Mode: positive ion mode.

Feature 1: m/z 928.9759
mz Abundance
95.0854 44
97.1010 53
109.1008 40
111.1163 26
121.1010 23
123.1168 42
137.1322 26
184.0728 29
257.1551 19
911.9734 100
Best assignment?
Fragments with one fitting formula: 137.1322 C10H17+, 123.1168 C9H15+, 121.1010 C9H13+, 111.1163 C8H15+, 109.1008 C8H13+, 97.1010 C7H13+, 95.0854 C7H11+. No formula scored well. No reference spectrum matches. Elutes at 4392 s.

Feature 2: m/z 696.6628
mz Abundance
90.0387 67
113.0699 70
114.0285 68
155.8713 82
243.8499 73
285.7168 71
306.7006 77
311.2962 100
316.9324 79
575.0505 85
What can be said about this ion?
Best ion formula, uncertain: C47H86NO2+. A better scan would help confirm this. Elutes at 4415 s.

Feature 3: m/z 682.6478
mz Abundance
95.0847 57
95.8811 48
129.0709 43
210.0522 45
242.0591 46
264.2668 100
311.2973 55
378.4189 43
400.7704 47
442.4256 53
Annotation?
Best ion formula, uncertain: C46H84NO2+. Elutes at 4396 s.

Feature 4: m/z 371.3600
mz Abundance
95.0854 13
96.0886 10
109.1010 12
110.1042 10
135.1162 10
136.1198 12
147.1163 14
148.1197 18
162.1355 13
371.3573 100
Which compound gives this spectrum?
Fragments with one fitting formula: 147.1163 C11H15+, 135.1162 C10H15+, 109.1010 C8H13+, 95.0854 C7H11+. No formula scored well. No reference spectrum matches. Elutes at 4374 s.

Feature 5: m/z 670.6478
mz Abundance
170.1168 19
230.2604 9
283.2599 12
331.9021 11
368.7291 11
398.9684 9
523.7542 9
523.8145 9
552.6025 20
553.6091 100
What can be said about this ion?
Best ion formula, uncertain: C45H84NO2+. Elutes at 4431 s.

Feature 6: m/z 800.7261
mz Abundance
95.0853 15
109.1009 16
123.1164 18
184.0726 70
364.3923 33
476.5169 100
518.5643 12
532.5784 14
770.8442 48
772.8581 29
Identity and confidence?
Fragments with one fitting formula: 123.1164 C9H15+, 109.1009 C8H13+, 95.0853 C7H11+. No formula scored well. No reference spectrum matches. Elutes at 4440 s.

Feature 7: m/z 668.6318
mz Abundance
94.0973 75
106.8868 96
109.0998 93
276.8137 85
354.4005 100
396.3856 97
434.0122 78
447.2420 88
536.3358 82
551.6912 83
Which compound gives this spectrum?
Best ion formula, uncertain: C45H82NO2+. A better scan would help confirm this. Elutes at 4395 s.

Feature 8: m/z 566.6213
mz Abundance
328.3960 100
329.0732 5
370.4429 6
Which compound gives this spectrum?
Composition C38H80NO+; not identified further. A better scan would help confirm this. Elutes at 4376 s.

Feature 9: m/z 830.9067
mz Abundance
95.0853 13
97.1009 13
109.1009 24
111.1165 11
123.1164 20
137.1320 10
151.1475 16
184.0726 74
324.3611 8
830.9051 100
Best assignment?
Fragments with one fitting formula: 151.1475 C11H19+, 137.1320 C10H17+, 123.1164 C9H15+, 111.1165 C8H15+, 109.1009 C8H13+, 97.1009 C7H13+, 95.0853 C7H11+. No formula scored well. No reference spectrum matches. Elutes at 4393 s.

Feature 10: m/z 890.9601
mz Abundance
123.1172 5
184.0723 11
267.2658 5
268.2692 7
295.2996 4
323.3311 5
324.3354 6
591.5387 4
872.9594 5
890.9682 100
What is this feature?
Fragments with one fitting formula: 123.1172 C9H15+. No formula scored well. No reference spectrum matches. Elutes at 4384 s.

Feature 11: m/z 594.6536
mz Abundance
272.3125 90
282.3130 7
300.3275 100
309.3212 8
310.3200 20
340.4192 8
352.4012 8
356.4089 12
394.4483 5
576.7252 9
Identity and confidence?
Best ion formula, uncertain: C40H84NO+. A better scan would help confirm this. Elutes at 4387 s.

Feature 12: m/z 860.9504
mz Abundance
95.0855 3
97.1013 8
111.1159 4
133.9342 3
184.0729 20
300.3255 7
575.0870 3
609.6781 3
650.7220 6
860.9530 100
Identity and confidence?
Fragments with one fitting formula: 111.1159 C8H15+, 97.1013 C7H13+, 95.0855 C7H11+. No formula scored well. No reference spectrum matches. Elutes at 4420 s.

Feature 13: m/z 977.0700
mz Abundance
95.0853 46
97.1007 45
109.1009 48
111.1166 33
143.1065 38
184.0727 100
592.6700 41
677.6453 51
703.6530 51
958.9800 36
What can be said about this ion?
Fragments with one fitting formula: 111.1166 C8H15+, 109.1009 C8H13+, 97.1007 C7H13+, 95.0853 C7H11+. No formula scored well. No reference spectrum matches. Elutes at 4436 s.

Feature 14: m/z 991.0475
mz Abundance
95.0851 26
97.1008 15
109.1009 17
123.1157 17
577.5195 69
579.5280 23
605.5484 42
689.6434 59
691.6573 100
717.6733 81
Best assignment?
Fragments with one fitting formula: 123.1157 C9H15+, 109.1009 C8H13+, 97.1008 C7H13+, 95.0851 C7H11+. No formula scored well. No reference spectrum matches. Elutes at 4439 s.

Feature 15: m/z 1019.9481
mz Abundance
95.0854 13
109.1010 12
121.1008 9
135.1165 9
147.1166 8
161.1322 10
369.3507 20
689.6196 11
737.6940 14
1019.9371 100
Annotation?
Fragments with one fitting formula: 161.1322 C12H17+, 147.1166 C11H15+, 135.1165 C10H15+, 121.1008 C9H13+, 109.1010 C8H13+, 95.0854 C7H11+. No formula scored well. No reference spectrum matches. Elutes at 4377 s.

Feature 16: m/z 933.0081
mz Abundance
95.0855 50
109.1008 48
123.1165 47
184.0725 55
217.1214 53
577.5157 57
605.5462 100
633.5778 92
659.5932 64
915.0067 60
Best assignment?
Fragments with one fitting formula: 123.1165 C9H15+, 109.1008 C8H13+, 95.0855 C7H11+. No formula scored well. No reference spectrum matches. Elutes at 4406 s.

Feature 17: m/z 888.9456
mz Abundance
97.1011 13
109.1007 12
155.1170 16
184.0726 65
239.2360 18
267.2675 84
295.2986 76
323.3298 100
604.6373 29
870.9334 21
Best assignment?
Precursor loses H2O to 870.9334. Fragments with one fitting formula: 109.1007 C8H13+, 97.1011 C7H13+. No formula scored well. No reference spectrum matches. Elutes at 4382 s.

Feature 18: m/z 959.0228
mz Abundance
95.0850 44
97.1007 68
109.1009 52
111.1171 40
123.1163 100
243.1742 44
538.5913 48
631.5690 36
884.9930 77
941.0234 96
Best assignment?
Fragments with one fitting formula: 123.1163 C9H15+, 111.1171 C8H15+, 109.1009 C8H13+, 97.1007 C7H13+, 95.0850 C7H11+. No formula scored well. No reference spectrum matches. Elutes at 4437 s.

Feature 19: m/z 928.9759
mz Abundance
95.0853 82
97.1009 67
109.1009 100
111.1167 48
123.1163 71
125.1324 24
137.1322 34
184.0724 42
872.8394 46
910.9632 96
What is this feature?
Precursor loses H2O to 910.9632. Fragments with one fitting formula: 137.1322 C10H17+, 125.1324 C9H17+, 123.1163 C9H15+, 111.1167 C8H15+, 109.1009 C8H13+, 97.1009 C7H13+, 95.0853 C7H11+. No formula scored well. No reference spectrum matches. Elutes at 4392 s.

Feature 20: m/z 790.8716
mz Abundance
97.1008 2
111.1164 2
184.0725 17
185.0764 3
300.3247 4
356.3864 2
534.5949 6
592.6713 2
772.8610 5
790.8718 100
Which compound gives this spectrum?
Precursor loses H2O to 772.8610. Fragments with one fitting formula: 111.1164 C8H15+, 97.1008 C7H13+. No formula scored well. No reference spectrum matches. Elutes at 4411 s.

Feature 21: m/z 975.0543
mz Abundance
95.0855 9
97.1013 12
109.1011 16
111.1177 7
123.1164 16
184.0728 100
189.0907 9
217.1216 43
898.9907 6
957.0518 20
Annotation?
Fragments with one fitting formula: 123.1164 C9H15+, 109.1011 C8H13+, 97.1013 C7H13+, 95.0855 C7H11+. No formula scored well. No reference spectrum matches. Elutes at 4434 s.

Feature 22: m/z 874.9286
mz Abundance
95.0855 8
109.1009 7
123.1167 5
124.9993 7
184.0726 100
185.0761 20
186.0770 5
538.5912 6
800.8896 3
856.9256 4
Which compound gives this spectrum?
Fragments with one fitting formula: 109.1009 C8H13+, 95.0855 C7H11+. No formula scored well. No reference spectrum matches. Elutes at 4381 s.

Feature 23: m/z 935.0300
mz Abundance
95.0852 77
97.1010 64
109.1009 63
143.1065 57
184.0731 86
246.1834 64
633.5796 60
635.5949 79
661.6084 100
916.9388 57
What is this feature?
Fragments with one fitting formula: 109.1009 C8H13+, 97.1010 C7H13+, 95.0852 C7H11+. No formula scored well. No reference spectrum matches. Elutes at 4409 s.

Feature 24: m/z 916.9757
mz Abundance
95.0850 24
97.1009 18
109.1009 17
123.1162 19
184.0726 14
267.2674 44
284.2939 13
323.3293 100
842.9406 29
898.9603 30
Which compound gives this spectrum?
Fragments with one fitting formula: 123.1162 C9H15+, 109.1009 C8H13+, 97.1009 C7H13+, 95.0850 C7H11+. No formula scored well. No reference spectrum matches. Elutes at 4407 s.

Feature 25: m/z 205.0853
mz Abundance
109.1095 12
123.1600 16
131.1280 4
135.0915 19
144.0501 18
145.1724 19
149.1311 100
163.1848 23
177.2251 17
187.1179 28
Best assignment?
Composition C12H13O3+; not identified further. A better scan would help confirm this. Some main peaks are unassigned, so the spectrum may be mixed. Elutes at 4391 s.

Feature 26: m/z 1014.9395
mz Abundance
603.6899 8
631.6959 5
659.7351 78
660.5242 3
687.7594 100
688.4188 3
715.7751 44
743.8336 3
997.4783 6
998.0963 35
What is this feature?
Best ion formula, uncertain: C65H124NO6+. Elutes at 4403 s.

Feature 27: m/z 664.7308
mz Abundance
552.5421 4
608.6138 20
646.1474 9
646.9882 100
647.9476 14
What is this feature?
Reads as inorganic or metal-containing ion. Elutes at 4400 s.

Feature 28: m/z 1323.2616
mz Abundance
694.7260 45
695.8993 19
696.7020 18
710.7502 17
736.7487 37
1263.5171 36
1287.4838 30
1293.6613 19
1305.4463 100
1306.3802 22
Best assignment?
Best ion formula, uncertain: C90H164NO4+. Another ion of the same compound would help confirm this. Some main peaks are unassigned, so the spectrum may be mixed. Elutes at 4432 s.

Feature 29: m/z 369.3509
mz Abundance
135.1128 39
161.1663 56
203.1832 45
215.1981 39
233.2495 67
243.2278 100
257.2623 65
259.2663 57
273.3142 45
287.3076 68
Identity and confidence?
Composition C27H45+; not identified further. A better scan would help confirm this. Some main peaks are unassigned, so the spectrum may be mixed. Elutes at 4442 s.

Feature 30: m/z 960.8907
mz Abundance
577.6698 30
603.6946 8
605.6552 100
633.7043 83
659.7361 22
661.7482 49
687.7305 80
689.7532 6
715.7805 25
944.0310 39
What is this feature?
Best ion formula, uncertain: C61H118NO6+. A better scan would help confirm this. Elutes at 4374 s.

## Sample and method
Species: Homo sapiens
Acquired on: LTQ Orbitrap Velos
Sample metadata: material: primary lung fibroblasts; time: 24 h; method: lipidomics LC-MS/MS, HSST3 column, positive mode; treatment: icMERS-CoV infection
Study: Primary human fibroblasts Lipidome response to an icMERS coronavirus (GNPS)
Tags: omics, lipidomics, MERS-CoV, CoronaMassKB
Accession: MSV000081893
